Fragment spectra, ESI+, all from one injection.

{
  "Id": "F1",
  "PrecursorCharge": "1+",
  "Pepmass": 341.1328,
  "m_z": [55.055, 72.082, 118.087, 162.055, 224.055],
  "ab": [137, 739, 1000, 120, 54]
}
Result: By mass alone: 118.087 C5H12NO2+, 72.082 C4H10N+, 55.055 C4H7+. Ranked ion formulas (unconfirmed): C15H21N2O7+ 0.14. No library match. RT = 550 s

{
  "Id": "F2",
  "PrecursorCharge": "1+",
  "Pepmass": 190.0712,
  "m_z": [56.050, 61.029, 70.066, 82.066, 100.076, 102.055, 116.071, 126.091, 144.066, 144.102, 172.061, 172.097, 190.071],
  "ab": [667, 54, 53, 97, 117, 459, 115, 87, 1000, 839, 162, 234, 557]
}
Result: C7H12NO5+; most likely C7H11NO5 as [M+H]+. No structure assigned. RT = 513 s.
Possible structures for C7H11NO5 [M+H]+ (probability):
CC(=O)C(=O)NC(C(=O)O)C(C)O (in silico) (6%)
1-(carboxymethyl)-4-hydroxypyrrolidine-2-carboxylic acid, O=C(O)CN1CC(O)CC1C(=O)O (4%)
2-keto-6 amino-pimelic acid, NC(CCCC(=O)C(=O)O)C(=O)O (3%)
none of these (87%)
Peak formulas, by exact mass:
56.050: C3H6N+
61.029: C2H5O2+
70.066: C4H8N+
82.066: C5H8N+
100.076: C5H10NO+ (loss of C2H2O4)
102.055: C4H8NO2+ (loss of C3H4O3)
116.071: C5H10NO2+ (loss of C2H2O3)
144.066: C6H10NO3+ (loss of CH2O2)
172.061: C7H10NO4+ (loss of H2O)
190.071: C7H12NO5+ precursor

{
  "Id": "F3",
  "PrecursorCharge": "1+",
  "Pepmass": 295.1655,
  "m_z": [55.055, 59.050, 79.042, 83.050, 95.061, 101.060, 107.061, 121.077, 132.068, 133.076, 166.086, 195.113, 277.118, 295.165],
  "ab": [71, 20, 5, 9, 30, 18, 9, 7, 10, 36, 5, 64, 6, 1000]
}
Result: [M+H]+ of C15H22N2O4; a weak lead is H-Tyr-Leu-OH, CC(C)CC(NC(=O)C(N)Cc1ccc(O)cc1)C(=O)O or something close to it. The call may need more than this one scan. RT = 543 s.
Peak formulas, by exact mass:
55.055: C4H7+
59.050: C3H7O+
83.050: C5H7O+
95.061: C5H7N2+
101.060: C5H9O2+
107.061: C6H7N2+
121.077: C7H9N2+
132.068: C8H8N2+•
133.076: C8H9N2+
166.086: C9H12NO2+
195.113: C10H15N2O2+
295.165: C15H23N2O4+ precursor

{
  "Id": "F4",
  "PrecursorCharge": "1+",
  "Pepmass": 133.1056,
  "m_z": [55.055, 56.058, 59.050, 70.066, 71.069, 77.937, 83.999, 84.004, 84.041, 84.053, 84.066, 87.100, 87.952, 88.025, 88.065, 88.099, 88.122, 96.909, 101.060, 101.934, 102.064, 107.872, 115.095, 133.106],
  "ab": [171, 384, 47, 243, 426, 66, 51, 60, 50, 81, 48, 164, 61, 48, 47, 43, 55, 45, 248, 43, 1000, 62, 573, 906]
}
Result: Mass differences fit H2O to 115.095, CH5N to 102.064, CH2O2 to 87.100. Formula: undetermined. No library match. RT = 636 s

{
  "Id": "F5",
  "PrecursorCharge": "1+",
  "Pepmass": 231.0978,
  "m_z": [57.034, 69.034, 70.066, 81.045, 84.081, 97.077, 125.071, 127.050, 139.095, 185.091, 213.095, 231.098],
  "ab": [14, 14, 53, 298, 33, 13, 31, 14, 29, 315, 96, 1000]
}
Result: By mass alone: 84.081 C5H10N+, 81.045 C4H5N2+, 70.066 C4H8N+. Commonly read as 70.066 (proline immonium), though other structures fit. Formula: undetermined. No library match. RT = 605 s

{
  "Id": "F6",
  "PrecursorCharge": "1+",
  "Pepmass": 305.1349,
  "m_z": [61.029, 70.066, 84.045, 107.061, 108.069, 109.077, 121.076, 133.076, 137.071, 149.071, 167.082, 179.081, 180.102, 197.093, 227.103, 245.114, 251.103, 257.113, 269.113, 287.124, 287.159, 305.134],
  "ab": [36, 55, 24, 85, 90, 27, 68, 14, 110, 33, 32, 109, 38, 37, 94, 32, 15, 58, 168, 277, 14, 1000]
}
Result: [M+H]+ of C12H20N2O7; a weak lead is Deoxyfructosazine, OCC(O)C(O)Cc1cnc(C(O)C(O)C(O)CO)cn1 or something close to it. The spectrum may be mixed. RT = 642 s.
Possible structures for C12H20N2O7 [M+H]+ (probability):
Deoxyfructosazine, OCC(O)C(O)Cc1cnc(C(O)C(O)C(O)CO)cn1 (37%)
OCC(O)C(O)Cc1cncc(C(O)C(O)C(O)CO)n1 (23%)
OCC(O)CC(O)c1cnc(C(O)C(O)C(O)CO)cn1 (5%)
OCC(O)C(O)C(O)c1cnc(CCCC(O)(O)O)cn1 (3%)
OCC(O)C(O)C(O)c1cncc(CCCC(O)(O)O)n1 (3%)
none of these (29%)
Peak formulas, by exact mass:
61.029: C2H5O2+
70.066: C4H8N+
84.045: C4H6NO+
107.061: C6H7N2+
108.069: C6H8N2+•
109.077: C6H9N2+
121.076: C7H9N2+
133.076: C8H9N2+
137.071: C7H9N2O+
149.071: C8H9N2O+
167.082: C8H11N2O2+
179.081: C9H11N2O2+
180.102: C10H14NO2+
197.093: C9H13N2O3+
227.103: C10H15N2O4+ (loss of C2H6O3)
245.114: C10H17N2O5+ (loss of C2H4O2)
251.103: C12H15N2O4+ (loss of 3 H2O)
257.113: C11H17N2O5+ (loss of CH4O2)
269.113: C12H17N2O5+ (loss of 2 H2O)
287.124: C12H19N2O6+ (loss of H2O)
305.134: C12H21N2O7+ precursor

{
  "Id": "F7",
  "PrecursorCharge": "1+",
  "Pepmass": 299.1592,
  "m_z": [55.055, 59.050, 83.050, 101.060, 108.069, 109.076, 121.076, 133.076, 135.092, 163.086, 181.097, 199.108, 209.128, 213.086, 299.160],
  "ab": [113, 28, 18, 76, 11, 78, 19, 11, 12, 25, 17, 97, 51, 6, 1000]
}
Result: Ranked ion formulas (unconfirmed): C14H23N2O5+ 0.58. The first would be C14H22N2O5 as [M+H]+. Assuming C14H23N2O5+: peaks explained: 213.086 C9H13N2O4+, 209.128 C11H17N2O2+, 199.108 C9H15N2O3+, 181.097 C9H13N2O2+, 163.086 C9H11N2O+, 135.092 C8H11N2+, 133.076 C8H9N2+, 121.076 C7H9N2+, 109.076 C6H9N2+, 101.060 C5H9O2+, 83.050 C5H7O+, 59.050 C3H7O+, 55.055 C4H7+. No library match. The spectrum may be mixed. RT = 664 s

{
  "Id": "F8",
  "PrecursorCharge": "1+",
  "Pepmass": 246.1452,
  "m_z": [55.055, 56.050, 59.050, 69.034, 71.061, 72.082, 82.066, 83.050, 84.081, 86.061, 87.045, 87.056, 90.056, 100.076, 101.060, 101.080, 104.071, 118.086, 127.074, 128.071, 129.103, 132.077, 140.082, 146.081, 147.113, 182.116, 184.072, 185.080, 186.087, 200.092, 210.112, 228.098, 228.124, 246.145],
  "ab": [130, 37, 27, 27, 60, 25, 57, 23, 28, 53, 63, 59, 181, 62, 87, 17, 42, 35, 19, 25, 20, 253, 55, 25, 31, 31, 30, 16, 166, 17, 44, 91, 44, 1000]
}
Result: C10H20N3O4+; most likely C10H16N2O4 as [M+NH4]+. No structure assigned. Likely class: Carboxylic acids and derivatives. Another ion of the same compound would help confirm this. The spectrum may be mixed. RT = 608 s.
Peak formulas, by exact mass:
55.055: C4H7+
56.050: C3H6N+
59.050: C3H7O+
69.034: C4H5O+
71.061: C3H7N2+
72.082: C4H10N+
82.066: C5H8N+
83.050: C5H7O+
84.081: C5H10N+
86.061: C4H8NO+
87.045: C4H7O2+
87.056: C3H7N2O+
90.056: C3H8NO2+
100.076: C5H10NO+
101.060: C5H9O2+
104.071: C4H10NO2+
118.086: C5H12NO2+
128.071: C6H10NO2+
129.103: C6H13N2O+
132.077: C4H10N3O2+
140.082: C6H10N3O+
146.081: C6H12NO3+
147.113: C6H15N2O2+ (loss of C4H5NO2)
184.072: C7H10N3O3+ (loss of C3H10O)
186.087: C7H12N3O3+ (loss of C3H8O)
200.092: C9H14NO4+ (loss of CH6N2)
246.145: C10H20N3O4+ precursor

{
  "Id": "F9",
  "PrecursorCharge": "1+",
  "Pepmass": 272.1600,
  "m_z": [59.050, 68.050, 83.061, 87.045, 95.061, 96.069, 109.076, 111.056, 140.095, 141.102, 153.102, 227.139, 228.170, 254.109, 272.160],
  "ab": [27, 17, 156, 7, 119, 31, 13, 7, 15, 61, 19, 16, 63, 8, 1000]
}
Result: Mass differences fit CO2 to 228.170. Ranked ion formulas (unconfirmed): C12H22N3O4+ 0.71. The first would be C12H21N3O4 as [M+H]+. Assuming C12H22N3O4+: assigned ions: 228.170 C11H22N3O2+, 227.139 C11H19N2O3+, 153.102 C8H13N2O+, 141.102 C7H13N2O+, 111.056 C5H7N2O+, 109.076 C6H9N2+, 95.061 C5H7N2+, 87.045 C4H7O2+, 83.061 C4H7N2+, 68.050 C4H6N+, 59.050 C3H7O+. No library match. RT = 620 s

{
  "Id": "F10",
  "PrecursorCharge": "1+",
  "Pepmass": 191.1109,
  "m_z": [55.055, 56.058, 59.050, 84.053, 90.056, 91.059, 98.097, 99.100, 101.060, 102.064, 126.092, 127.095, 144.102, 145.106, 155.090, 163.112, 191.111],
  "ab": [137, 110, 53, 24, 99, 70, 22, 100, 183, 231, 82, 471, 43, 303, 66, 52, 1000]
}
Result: Ion formula C8H16NO4+; adduct and structure open. The selected precursor is its M+1 isotope peak. RT = 596 s

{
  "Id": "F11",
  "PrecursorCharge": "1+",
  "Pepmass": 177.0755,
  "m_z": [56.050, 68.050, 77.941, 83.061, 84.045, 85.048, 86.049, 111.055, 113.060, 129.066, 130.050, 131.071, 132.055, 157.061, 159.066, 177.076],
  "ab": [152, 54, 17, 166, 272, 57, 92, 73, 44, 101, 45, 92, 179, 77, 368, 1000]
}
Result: Mass differences fit H2O to 159.066, CH3NO to 132.055, CH2O2 to 131.071, CH2O2 + H2O to 113.060. By mass alone: 130.050 C5H8NO3+, 113.060 C6H9O2+, 111.055 C5H7N2O+, 84.045 C4H6NO+, 83.061 C4H7N2+, 68.050 C4H6N+, 56.050 C3H6N+. Commonly read as 84.045 (glutamate or glutamine fragment), though other structures fit. Formula: undetermined. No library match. RT = 697 s

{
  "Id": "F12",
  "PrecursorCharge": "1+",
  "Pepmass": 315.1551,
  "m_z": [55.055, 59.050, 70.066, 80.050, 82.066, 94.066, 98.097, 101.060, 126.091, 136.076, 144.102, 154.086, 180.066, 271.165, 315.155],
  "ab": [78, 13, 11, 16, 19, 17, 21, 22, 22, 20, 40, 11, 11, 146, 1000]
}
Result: Tentative composition C14H23N2O6+. RT = 645 s.
Peak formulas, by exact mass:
55.055: C4H7+
59.050: C3H7O+
70.066: C4H8N+
80.050: C5H6N+
82.066: C5H8N+
94.066: C6H8N+
98.097: C6H12N+
101.060: C5H9O2+
126.091: C7H12NO+
136.076: C8H10NO+
144.102: C7H14NO2+
154.086: C8H12NO2+
180.066: C9H10NO3+
271.165: C13H23N2O4+ (loss of CO2)
315.155: C14H23N2O6+ precursor

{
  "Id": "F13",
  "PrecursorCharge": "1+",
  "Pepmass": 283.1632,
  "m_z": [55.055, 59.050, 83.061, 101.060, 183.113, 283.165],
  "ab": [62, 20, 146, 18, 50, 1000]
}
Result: By mass alone: 83.061 C4H7N2+, 59.050 C3H7O+, 55.055 C4H7+. Formula: undetermined. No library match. RT = 542 s

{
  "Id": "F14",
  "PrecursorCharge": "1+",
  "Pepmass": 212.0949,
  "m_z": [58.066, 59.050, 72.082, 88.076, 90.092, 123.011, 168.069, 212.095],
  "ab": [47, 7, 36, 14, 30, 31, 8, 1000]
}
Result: Ion formula C7H18NO4S+; adduct and structure open. RT = 704 s.
Possible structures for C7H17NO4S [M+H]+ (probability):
C[N+](C)(CCO)CCCS(=O)(=O)[O-] (30%)
none of these (70%)
Peak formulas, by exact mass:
58.066: C3H8N+
59.050: C3H7O+
72.082: C4H10N+
88.076: C4H10NO+
90.092: C4H12NO+
123.011: C3H7O3S+ (loss of C4H11NO)
168.069: C5H14NO3S+ (loss of C2H4O)
212.095: C7H18NO4S+ precursor

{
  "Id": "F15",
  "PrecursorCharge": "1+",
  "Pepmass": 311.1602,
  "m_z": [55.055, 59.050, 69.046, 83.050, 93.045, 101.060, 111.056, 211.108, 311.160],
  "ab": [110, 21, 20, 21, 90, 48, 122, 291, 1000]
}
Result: Ranked ion formulas (unconfirmed): C15H23N2O5+ 0.88. The first would be C15H22N2O5 as [M+H]+. Assuming C15H23N2O5+: assigned ions: 211.108 C10H15N2O3+, 111.056 C5H7N2O+, 101.060 C5H9O2+, 93.045 C5H5N2+, 83.050 C5H7O+, 69.046 C3H5N2+, 59.050 C3H7O+, 55.055 C4H7+. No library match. RT = 525 s

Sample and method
Sample origin: Homo sapiens
Acquired on: Thermo Q Exactive HF hybrid Orbitrap
Run details: clinical group: peanut allergic; material: feces; chromatography: HILIC; SeQuant ZIC-pHILIC (150 x 2.1 mm,5um); allergic infant: Allergic 8 yrs
Data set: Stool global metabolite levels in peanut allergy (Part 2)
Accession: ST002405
